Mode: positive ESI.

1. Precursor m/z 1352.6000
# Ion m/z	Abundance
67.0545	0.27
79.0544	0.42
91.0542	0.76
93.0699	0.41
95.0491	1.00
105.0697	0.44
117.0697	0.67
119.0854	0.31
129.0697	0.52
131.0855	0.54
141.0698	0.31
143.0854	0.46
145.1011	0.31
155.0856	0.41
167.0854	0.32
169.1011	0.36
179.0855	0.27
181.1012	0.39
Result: Small ions: 169.1011 C13H13+, 155.0856 C12H11+, 145.1011 C11H13+, 143.0854 C11H11+, 141.0698 C11H9+, 131.0855 C10H11+, 129.0697 C10H9+, 119.0854 C9H11+, 117.0697 C9H9+, 105.0697 C8H9+, 93.0699 C7H9+, 91.0542 C7H7+, 79.0544 C6H7+, 67.0545 C5H7+. Possible markers: 91.0542 (benzyl or tropylium). Elutes at 4.0 min.

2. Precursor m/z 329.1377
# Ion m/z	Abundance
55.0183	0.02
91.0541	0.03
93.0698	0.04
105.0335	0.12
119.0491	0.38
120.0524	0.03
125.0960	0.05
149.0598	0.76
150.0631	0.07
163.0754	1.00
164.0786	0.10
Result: [M+H]+ of C19H20O5; best candidate, uncertain: 2-(2-benzoyloxyethoxy)ethyl 4-methylbenzoate, Cc1ccc(C(=O)OCCOCCOC(=O)c2ccccc2)cc1. Class: Benzene and substituted derivatives. Elutes at 4.0 min.
Fragment ions: 163.0754 C10H11O2+; 149.0598 C9H9O2+; 119.0491 C8H7O+; 105.0335 C7H5O+
Structure candidates for C19H20O5 [M+H]+, most likely first: 61% 2-(2-benzoyloxyethoxy)ethyl 4-methylbenzoate, Cc1ccc(C(=O)OCCOCCOC(=O)c2ccccc2)cc1; 39% not listed

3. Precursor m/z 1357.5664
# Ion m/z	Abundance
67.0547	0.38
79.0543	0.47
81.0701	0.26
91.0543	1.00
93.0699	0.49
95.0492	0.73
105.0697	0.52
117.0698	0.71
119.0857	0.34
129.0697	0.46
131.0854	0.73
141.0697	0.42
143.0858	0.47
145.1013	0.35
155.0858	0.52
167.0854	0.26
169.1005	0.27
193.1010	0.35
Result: Small ions: 169.1005 C13H13+, 155.0858 C12H11+, 145.1013 C11H13+, 143.0858 C11H11+, 141.0697 C11H9+, 131.0854 C10H11+, 129.0697 C10H9+, 119.0857 C9H11+, 117.0698 C9H9+, 105.0697 C8H9+, 93.0699 C7H9+, 91.0543 C7H7+, 81.0701 C6H9+, 79.0543 C6H7+, 67.0547 C5H7+. Possible markers: 91.0543 (benzyl or tropylium). Elutes at 4.0 min.

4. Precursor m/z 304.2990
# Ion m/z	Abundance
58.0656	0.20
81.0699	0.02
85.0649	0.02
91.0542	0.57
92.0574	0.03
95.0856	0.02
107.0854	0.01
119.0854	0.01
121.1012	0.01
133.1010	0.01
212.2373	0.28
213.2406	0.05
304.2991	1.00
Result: Tentatively Benzododecinium, CCCCCCCCCCCC[N+](C)(C)Cc1ccccc1 or a related isomer (C21H38N, [M]+). Class: Benzene and substituted derivatives. Elutes at 4.0 min.
Fragment ions: 304.2991 C21H38N+ (precursor); 212.2373 C14H30N+; 91.0542 C7H7+; 58.0656 C3H8N+
Structure candidates for C21H38N [M]+, most likely first: 53% Benzododecinium, CCCCCCCCCCCC[N+](C)(C)Cc1ccccc1; 47% not listed

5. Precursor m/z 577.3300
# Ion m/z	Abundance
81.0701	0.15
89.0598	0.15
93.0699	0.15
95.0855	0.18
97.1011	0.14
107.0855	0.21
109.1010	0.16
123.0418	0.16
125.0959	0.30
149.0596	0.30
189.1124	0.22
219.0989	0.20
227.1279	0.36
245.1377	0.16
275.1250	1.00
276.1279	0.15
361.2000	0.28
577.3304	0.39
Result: Small ions: 109.1010 C8H13+, 107.0855 C8H11+, 97.1011 C7H13+, 95.0855 C7H11+, 93.0699 C7H9+, 89.0598 C4H9O2+, 81.0701 C6H9+. Possible markers: 89.0598 (polyethylene glycol unit). Elutes at 4.0 min.

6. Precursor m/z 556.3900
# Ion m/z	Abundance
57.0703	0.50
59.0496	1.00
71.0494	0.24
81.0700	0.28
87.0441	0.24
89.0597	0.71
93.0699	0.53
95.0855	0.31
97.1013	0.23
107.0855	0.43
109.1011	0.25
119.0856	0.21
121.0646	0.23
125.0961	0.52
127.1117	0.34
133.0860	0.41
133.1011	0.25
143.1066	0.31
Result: Small ions: 133.1011 C10H13+, 119.0856 C9H11+, 109.1011 C8H13+, 107.0855 C8H11+, 97.1013 C7H13+, 95.0855 C7H11+, 93.0699 C7H9+, 89.0597 C4H9O2+, 87.0441 C4H7O2+, 81.0700 C6H9+, 71.0494 C4H7O+, 59.0496 C3H7O+, 57.0703 C4H9+. Possible markers: 89.0597 (polyethylene glycol unit). Elutes at 4.0 min.

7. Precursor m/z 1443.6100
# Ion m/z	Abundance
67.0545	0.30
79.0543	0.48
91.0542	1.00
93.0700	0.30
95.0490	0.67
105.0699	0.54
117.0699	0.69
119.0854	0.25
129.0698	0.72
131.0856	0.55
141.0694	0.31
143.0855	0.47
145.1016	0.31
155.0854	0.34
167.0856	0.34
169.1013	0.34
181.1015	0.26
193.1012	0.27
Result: Small ions: 169.1013 C13H13+, 155.0854 C12H11+, 145.1016 C11H13+, 143.0855 C11H11+, 141.0694 C11H9+, 131.0856 C10H11+, 129.0698 C10H9+, 119.0854 C9H11+, 117.0699 C9H9+, 105.0699 C8H9+, 93.0700 C7H9+, 91.0542 C7H7+, 79.0543 C6H7+, 67.0545 C5H7+. Possible markers: 91.0542 (benzyl or tropylium). Elutes at 4.0 min.

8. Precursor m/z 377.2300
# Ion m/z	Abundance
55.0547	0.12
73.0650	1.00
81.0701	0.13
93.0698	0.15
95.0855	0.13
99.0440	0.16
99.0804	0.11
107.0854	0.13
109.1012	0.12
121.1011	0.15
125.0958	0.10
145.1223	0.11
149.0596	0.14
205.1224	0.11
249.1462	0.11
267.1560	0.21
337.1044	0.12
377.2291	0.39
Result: Tentative composition C20H34NaO5+. Elutes at 4.0 min.
Fragment ions: 377.2291 C20H34NaO5+ (precursor); 267.1560 C13H24NaO4+; 249.1462 C13H22NaO3+; 205.1224 C13H17O2+; 149.0596 C9H9O2+; 145.1223 C8H17O2+; 109.1012 C8H13+; 107.0854 C8H11+; 99.0804 C6H11O+; 99.0440 C5H7O2+; 95.0855 C7H11+; 93.0698 C7H9+; 81.0701 C6H9+; 73.0650 C4H9O+; 55.0547 C4H7+

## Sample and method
Sample origin: Homo sapiens
Mass spectrometer: Q Exactive
Study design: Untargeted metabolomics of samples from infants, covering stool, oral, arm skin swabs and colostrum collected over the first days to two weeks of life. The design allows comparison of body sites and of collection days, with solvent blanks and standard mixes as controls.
Time: day 6
Method: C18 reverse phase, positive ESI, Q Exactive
Extract: ethanol-water (9:1)
Material: oral cavity swab
Accession: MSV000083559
